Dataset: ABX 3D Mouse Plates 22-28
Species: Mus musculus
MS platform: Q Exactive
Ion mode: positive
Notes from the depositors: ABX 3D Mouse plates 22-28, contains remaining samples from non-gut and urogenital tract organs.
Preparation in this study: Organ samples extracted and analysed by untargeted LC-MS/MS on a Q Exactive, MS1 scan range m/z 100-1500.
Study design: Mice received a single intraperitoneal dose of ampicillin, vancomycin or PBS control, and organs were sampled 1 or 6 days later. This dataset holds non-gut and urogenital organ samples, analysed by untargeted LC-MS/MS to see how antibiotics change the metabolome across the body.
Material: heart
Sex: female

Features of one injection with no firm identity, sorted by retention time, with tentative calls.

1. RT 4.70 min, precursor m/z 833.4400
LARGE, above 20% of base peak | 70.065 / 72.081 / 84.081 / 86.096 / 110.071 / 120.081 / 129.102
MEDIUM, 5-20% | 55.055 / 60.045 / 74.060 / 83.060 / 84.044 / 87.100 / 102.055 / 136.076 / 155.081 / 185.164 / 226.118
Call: By mass alone: 155.081 C7H11N2O2+, 136.076 C8H10NO+, 129.102 C6H13N2O+, 120.081 C8H10N+, 110.071 C5H8N3+, 102.055 C4H8NO2+, 86.096 C5H12N+, 84.081 C5H10N+, 84.044 C4H6NO+, 83.060 C4H7N2+, 74.060 C3H8NO+, 72.081 C4H10N+, 70.065 C4H8N+, 60.045 C2H6NO+, 55.055 C4H7+. Possible markers: 120.081 (phenylalanine immonium), 110.071 (histidine immonium), 86.096 (leucine or isoleucine immonium). No confident formula. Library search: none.

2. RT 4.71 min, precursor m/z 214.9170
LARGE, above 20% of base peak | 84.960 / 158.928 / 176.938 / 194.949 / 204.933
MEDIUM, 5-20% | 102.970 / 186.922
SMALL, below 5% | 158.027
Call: Reads as inorganic or metal-containing ion.

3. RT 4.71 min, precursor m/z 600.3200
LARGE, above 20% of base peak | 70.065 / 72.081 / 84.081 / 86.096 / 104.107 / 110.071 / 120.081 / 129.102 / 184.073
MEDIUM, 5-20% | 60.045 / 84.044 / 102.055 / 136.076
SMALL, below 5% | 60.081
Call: By mass alone: 136.076 C8H10NO+, 129.102 C6H13N2O+, 120.081 C8H10N+, 110.071 C5H8N3+, 104.107 C5H14NO+, 102.055 C4H8NO2+, 86.096 C5H12N+, 84.081 C5H10N+, 84.044 C4H6NO+, 72.081 C4H10N+, 70.065 C4H8N+, 60.045 C2H6NO+. Possible markers: 120.081 (phenylalanine immonium), 110.071 (histidine immonium), 104.107 (choline). No confident formula. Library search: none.
